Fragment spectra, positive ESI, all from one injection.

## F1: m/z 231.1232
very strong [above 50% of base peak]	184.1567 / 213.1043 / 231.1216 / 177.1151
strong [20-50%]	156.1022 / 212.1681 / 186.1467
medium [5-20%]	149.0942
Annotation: Ion formula probably C11H19O5+. A better scan would help confirm this. Some main peaks are unassigned, so the spectrum may be mixed. Observed at 2.6 min.

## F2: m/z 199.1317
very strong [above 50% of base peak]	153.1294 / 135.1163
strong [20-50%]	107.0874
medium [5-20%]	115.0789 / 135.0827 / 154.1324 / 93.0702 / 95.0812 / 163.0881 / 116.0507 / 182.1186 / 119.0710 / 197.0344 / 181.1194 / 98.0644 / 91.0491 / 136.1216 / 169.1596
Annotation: C11H19O3+; most likely C11H18O3 as [M+H]+. No structure assigned. Observed at 3.9 min.

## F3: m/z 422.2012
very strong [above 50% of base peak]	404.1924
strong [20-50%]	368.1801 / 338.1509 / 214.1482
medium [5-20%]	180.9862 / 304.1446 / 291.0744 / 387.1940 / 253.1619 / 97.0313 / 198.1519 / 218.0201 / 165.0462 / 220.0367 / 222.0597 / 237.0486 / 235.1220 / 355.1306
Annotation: Mass differences fit H2O to 404.1924. Tentative formulas, best first: C22H27F3N3O2+ (95% of fragment height). Observed at 2.2 min.

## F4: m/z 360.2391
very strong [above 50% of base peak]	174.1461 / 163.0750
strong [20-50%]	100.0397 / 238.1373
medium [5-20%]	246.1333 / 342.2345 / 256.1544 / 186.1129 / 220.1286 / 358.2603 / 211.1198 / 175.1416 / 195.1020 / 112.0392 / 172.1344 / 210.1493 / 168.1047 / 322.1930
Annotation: Fragments with one fitting formula: 100.0397 C4H6NO2+. Observed at 3.6 min.

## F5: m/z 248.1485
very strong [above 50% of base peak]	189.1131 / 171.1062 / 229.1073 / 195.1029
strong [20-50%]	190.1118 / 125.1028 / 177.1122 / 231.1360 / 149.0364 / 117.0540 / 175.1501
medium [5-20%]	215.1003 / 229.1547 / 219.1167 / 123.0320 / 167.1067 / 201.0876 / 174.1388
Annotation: Ion formula probably C11H22NO5+. A better scan would help confirm this. Observed at 3.4 min.

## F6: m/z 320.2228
very strong [above 50% of base peak]	320.2202 [precursor] / 302.2087 [C19H28NO2+ (H2O lost)]
medium [5-20%]	176.1049 / 304.2160 / 274.2126
weak [below 5%]	303.2072 / 205.1740 / 185.7791 / 204.1246 / 304.1921 [C18H26NO3+ (CH4 lost)] / 119.0888 / 318.1106 / 155.0860 [C12H11+] / 180.0804 / 172.1375 / 164.1091 / 133.0858 / 179.1079 [C11H15O2+]
Annotation: Ion formula probably C19H30NO3+. Observed at 5.2 min.
Ranked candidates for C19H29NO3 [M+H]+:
Dihydrotetrabenazine, COc1cc2c(cc1OC)C1CC(O)C(CC(C)C)CN1CC2 0.25
CC12CCC(=O)NC1CCC1C2CCC2(C)C(C(=O)O)CCC12 0.05
other 0.70

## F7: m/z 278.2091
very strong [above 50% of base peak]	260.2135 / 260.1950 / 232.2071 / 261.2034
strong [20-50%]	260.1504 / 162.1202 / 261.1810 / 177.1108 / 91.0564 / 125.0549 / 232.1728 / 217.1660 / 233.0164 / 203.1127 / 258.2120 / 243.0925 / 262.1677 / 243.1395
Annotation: Ion formula probably C17H28NO2+. A better scan would help confirm this. Observed at 4.0 min.

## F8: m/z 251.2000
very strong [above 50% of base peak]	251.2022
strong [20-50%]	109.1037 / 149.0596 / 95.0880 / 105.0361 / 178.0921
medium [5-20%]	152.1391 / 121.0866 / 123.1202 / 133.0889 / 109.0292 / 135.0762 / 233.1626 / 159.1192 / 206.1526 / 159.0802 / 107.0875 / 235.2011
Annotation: Ion formula probably C16H27O2+. A better scan would help confirm this. Some main peaks are unassigned, so the spectrum may be mixed. Observed at 4.2 min.

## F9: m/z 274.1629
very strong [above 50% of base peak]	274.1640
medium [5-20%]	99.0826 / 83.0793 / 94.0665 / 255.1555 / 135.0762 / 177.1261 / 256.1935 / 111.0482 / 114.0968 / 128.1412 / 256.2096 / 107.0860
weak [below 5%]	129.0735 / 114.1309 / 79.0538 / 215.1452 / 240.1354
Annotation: Fragments with one fitting formula: 107.0860 C8H11+, 94.0665 C6H8N+. Observed at 3.6 min.

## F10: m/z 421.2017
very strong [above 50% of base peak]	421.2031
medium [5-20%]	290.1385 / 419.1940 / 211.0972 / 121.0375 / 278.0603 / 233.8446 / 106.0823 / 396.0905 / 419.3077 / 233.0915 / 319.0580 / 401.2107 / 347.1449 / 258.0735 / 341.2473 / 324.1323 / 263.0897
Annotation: Mass differences fit SO3 to 341.2473. Observed at 2.8 min.

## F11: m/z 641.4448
very strong [above 50% of base peak]	227.1994 [C14H27O2+]
medium [5-20%]	228.2061 / 319.2204 / 641.4534 [precursor] / 293.2053 / 277.2154 [C18H29O2+] / 133.0839 / 177.1126 [C8H17O4+] / 275.2040
weak [below 5%]	295.2270 [C18H31O3+] / 223.1312 [C13H19O3+] / 210.1247 / 294.2089 / 227.1304 / 228.1686 / 320.2262 / 173.1201 / 279.2321
Annotation: Likely CCCCCCCCCCCC(=O)OCCOCCOCCOCCOCCOCCOCCOCCOCCOCCO or a close isomer (C32H64O12, [M+H]+). Likely class: Fatty Acyls. A better scan would help confirm this. Observed at 6.3 min.
Ranked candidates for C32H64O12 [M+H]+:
CCCCCCCCCCCC(=O)OCCOCCOCCOCCOCCOCCOCCOCCOCCOCCO 0.72
other 0.28

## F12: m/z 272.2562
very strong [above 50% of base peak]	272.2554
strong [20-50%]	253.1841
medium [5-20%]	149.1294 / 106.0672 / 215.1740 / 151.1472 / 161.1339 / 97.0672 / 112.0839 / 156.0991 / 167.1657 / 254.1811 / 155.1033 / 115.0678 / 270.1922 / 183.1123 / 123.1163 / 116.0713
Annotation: Ion formula probably C16H34NO2+. A better scan would help confirm this. Observed at 4.4 min.

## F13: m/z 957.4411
very strong [above 50% of base peak]	317.1731 [C19H25O4+]
strong [20-50%]	107.0520 / 480.2243 / 299.1669 / 550.2009 / 367.2199
medium [5-20%]	175.1413 / 603.3419 [C30H51O12+] / 271.1622 / 327.0223 [C9H11O13+] / 465.1116 / 173.0605 [C11H9O2+] / 418.2270 / 471.1198 / 251.0587 / 281.1428 / 547.3362 / 253.9689
Annotation: The ion is C50H69O18+. A better scan would help confirm this. Observed at 3.2 min.
Ranked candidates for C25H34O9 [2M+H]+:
OCC1OC(OC(CCc2ccc(O)cc2)CC(O)CCc2ccc(O)cc2)C(O)C(O)C1O 0.25
other 0.75

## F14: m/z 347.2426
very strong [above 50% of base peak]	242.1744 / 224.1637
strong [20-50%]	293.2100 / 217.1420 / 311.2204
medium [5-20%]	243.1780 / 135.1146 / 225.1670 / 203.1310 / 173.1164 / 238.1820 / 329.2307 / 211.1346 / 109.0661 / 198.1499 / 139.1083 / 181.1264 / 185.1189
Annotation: Ion formula probably C18H35O6+. The call may need more than this one scan. Observed at 4.0 min.

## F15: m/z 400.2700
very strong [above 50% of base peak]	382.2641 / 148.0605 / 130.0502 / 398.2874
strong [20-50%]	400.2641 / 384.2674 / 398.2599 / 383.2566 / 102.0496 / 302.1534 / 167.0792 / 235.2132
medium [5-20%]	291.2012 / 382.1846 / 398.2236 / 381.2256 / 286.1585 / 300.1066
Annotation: Ion formula probably C21H38NO6+. A better scan would help confirm this. Observed at 5.2 min.

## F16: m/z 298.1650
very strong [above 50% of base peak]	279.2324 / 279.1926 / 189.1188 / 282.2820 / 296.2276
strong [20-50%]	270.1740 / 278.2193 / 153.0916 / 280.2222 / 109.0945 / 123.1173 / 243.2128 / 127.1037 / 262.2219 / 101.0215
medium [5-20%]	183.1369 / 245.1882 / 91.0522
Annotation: Fragments with one fitting formula: 123.1173 C9H15+. Observed at 5.5 min.

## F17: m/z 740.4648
very strong [above 50% of base peak]	281.1564 [C19H21O2+] / 187.1133 [C13H15O+]
strong [20-50%]	723.4474 / 107.0483 [C7H7O+] / 317.1782 / 133.0854 [C6H13O3+] / 209.1151 [C12H17O3+] / 318.1812 / 314.2129 [C20H28NO2+] / 318.0820 [C12H16NO9+] / 300.1600 [C18H22NO3+] / 123.0207 / 523.2114 / 242.1728 [C13H24NO3+] / 235.2991 / 203.1252 / 181.0294 / 189.0907 [C12H13O2+]
Annotation: Ion formula probably C32H70NO17+. A better scan would help confirm this. Observed at 3.2 min.

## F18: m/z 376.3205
very strong [above 50% of base peak]	376.3209 [precursor]
strong [20-50%]	94.0655 [C6H8N+]
medium [5-20%]	95.0672 / 163.0751 [C10H11O2+]
weak [below 5%]	357.2093 / 149.0536 / 259.1276 / 279.2289 [C18H31O2+ (C6H11N lost)] / 121.1050 / 262.1830 [C16H24NO2+] / 275.1992 [C18H27O2+] / 359.1938 / 359.2229 / 180.1116 / 228.1333 / 164.0849 / 322.2103 / 150.1309
Annotation: Ion formula probably C24H42NO2+. Observed at 5.2 min.
Ranked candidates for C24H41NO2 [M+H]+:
4-(heptadecylamino)benzoic acid, CCCCCCCCCCCCCCCCCNc1ccc(C(=O)O)cc1 0.09
4-(15-methylhexadecylamino)benzoic acid, CC(C)CCCCCCCCCCCCCCNc1ccc(C(=O)O)cc1 0.04
other 0.87

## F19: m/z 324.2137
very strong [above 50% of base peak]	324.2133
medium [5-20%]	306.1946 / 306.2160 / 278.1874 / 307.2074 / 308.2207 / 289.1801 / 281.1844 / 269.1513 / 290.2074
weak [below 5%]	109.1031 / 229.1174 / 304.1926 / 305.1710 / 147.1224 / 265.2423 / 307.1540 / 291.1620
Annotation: Ion formula probably C16H31NNaO4+. This ion alone may not settle the call. Observed at 3.8 min.

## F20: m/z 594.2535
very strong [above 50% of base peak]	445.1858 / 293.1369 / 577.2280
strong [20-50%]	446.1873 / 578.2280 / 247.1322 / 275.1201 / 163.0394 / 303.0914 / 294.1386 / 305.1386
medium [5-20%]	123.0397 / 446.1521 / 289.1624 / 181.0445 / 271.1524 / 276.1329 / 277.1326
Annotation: Mass differences fit NH3 to 577.2280. Tentative formulas, best first: C24H40N3O14+ (100% of fragment height); C35H36N3O6+ (100% of fragment height). Observed at 2.8 min.

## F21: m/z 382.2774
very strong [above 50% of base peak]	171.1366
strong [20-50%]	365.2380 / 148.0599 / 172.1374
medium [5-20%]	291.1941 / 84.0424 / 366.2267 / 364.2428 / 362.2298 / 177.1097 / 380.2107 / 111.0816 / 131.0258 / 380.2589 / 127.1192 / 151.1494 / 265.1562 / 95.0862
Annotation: The ion is C18H40NO7+. A better scan would help confirm this. Observed at 4.9 min.

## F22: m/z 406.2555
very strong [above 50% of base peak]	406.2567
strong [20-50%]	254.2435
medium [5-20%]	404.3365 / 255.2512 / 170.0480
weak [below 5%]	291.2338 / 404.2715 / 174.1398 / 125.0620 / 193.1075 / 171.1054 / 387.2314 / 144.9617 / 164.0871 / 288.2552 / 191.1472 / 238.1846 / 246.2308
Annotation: The ion is C21H37NNaO5+. This ion alone may not settle the call. Observed at 6.0 min.

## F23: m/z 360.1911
very strong [above 50% of base peak]	163.0749 [C10H11O2+] / 360.1904 [precursor]
strong [20-50%]	164.0709 [C9H10NO2+]
medium [5-20%]	358.2158 / 174.0769 [C7H12NO4+] / 128.0768 / 163.0304 / 105.0355 / 158.0500 / 358.1528 / 312.1863 / 268.1784 / 342.1810 [C19H24N3O3+ (H2O lost)] / 182.1254 / 156.0656 [C7H10NO3+] / 224.1076 [C15H14NO+] / 160.0772 [C10H10NO+] / 126.0916 [C7H12NO+]
Annotation: Ion formula probably C19H26N3O4+. Observed at 2.6 min.

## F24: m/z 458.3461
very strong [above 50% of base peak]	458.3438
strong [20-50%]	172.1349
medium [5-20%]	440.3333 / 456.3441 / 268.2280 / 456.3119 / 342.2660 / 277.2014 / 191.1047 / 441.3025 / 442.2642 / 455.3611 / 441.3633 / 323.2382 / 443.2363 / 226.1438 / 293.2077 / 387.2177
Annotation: Fragments with one fitting formula: 172.1349 C9H18NO2+. Observed at 4.5 min.

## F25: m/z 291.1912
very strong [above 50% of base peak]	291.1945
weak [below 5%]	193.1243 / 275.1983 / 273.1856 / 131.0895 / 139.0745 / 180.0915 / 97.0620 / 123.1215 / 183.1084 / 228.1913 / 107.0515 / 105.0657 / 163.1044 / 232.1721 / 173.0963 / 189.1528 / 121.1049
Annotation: The ion is C16H28NaO3+. This ion alone may not settle the call. Observed at 6.0 min.

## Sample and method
Source: Homo sapiens
Acquired on: maXis
Preparation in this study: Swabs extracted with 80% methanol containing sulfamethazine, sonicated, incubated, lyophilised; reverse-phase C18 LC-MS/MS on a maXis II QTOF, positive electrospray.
Treatment: decomposition of donor body outdoors
Clinical group: deceased
Material: skin swab
Method: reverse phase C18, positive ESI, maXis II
Extract: 80% methanol
Project: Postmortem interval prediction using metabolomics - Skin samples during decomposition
